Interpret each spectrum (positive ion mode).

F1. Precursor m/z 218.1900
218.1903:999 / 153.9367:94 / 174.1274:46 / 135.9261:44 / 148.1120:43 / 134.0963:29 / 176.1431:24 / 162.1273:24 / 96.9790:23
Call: Neutral losses: C3H6 to 176.1431, C4H8 to 162.1273. Tentative composition C15H24N+. RT = 568 s.
Structure candidates for C15H23N [M+H]+, most likely first: 3,5,5,8,8-pentamethyl-6,7-dihydronaphthalen-2-amine, Cc1cc2c(cc1N)C(C)(C)CCC2(C)C 0.21; Myrmicarin 217, CCCc1c(CC)c2n3c1CCC3CCC2 0.15; something else 0.64

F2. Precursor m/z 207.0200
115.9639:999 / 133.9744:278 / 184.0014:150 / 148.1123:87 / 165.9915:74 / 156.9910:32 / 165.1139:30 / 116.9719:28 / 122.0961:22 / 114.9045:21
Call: Reads as inorganic or metal-containing ion. A better scan would help confirm this. RT = 574 s

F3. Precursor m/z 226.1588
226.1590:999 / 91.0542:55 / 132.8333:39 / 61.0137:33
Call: Tentative composition C16H20N+. RT = 574 s

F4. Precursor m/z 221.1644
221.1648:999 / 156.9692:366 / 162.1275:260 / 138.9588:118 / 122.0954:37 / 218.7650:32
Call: The ion is C13H21N2O+. A better scan would help confirm this. RT = 561 s

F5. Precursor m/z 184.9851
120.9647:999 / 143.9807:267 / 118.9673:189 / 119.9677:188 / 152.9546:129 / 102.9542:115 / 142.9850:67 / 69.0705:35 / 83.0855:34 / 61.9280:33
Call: Reads as inorganic or metal-containing ion. RT = 565 s

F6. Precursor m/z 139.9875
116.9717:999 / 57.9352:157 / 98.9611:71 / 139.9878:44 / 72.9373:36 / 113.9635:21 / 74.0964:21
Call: Reads as inorganic or metal-containing ion. RT = 564 s

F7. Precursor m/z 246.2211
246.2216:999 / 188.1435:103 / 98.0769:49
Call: The ion is C17H28N+. A better scan would help confirm this. RT = 566 s.
Structure candidates for C17H27N [M+H]+, most likely first: CC(C)Nc1ccc2c(c1)C(C)(C)CCC2(C)C 0.09; 3,3-dimethyl-2-(3-methylhexan-2-yl)-5,6-dihydroindole, CCCC(C)C(C)C1=NC2=CCCC=C2C1(C)C 0.04; something else 0.87

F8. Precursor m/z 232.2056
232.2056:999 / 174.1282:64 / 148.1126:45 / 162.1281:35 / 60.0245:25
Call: C16H26N+; most likely C16H25N as [M+H]+. No structure assigned. RT = 574 s.
Structure candidates for C16H25N [M+H]+, most likely first: N-[2,6-di(propan-2-yl)phenyl]-2-methylpropan-1-imine, CC(C)C=Nc1c(C(C)C)cccc1C(C)C 0.19; CC1=CC2C(C(C)C)CCC(C)(C#N)C2CC1 0.05; something else 0.76

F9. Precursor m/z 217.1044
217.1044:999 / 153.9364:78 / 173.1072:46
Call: Reads as inorganic or metal-containing ion. A better scan would help confirm this. RT = 567 s

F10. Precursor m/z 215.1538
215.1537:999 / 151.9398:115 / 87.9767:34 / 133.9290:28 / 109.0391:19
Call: Reads as inorganic or metal-containing ion. A better scan would help confirm this. RT = 567 s

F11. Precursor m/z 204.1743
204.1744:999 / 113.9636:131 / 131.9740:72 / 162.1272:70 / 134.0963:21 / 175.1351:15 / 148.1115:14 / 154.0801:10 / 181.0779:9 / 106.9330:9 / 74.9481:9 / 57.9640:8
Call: Neutral losses: C3H6 to 162.1272, C4H8 to 148.1115. Tentative composition C14H22N+. A better scan would help confirm this. RT = 572 s

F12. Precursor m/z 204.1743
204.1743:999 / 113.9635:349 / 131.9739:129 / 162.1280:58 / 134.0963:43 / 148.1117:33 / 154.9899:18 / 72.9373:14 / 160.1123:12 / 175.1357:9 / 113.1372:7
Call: Neutral losses: C3H6 to 162.1280. Tentative composition C14H22N+. A better scan would help confirm this. RT = 561 s

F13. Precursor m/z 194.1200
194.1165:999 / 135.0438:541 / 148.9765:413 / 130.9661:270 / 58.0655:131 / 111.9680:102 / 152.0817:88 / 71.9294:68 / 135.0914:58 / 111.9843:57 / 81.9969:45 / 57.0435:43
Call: C11H16NO2+; most likely C11H15NO2 as [M+H]+. No structure assigned. RT = 563 s

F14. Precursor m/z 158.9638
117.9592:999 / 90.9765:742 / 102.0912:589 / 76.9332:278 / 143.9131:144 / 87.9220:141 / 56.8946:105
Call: Reads as inorganic or metal-containing ion. RT = 565 s

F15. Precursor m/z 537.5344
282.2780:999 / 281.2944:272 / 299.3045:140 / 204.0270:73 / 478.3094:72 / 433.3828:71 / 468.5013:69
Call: [M+H]+ of C34H68N2O2; probably N-[2-(hexadecanoylamino)ethyl]hexadecanamide, CCCCCCCCCCCCCCCC(=O)NCCNC(=O)CCCCCCCCCCCCCCC or a near isomer. RT = 572 s.
Structure candidates for C34H68N2O2 [M+H]+, most likely first: N-[2-(hexadecanoylamino)ethyl]hexadecanamide, CCCCCCCCCCCCCCCC(=O)NCCNC(=O)CCCCCCCCCCCCCCC 0.71; 2-hexyl-N-[2-(2-hexyldecanoylamino)ethyl]decanamide, CCCCCCCCC(CCCCCC)C(=O)NCCNC(=O)C(CCCCCC)CCCCCCCC 0.04; something else 0.25

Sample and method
Source: Rattus norvegicus
MS platform: Q Exactive
Material: cecum
Setting: site NY
Method: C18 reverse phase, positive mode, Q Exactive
Extract: 50% MeOH
Dataset: CMI - SEED - Cecum Metabolomics
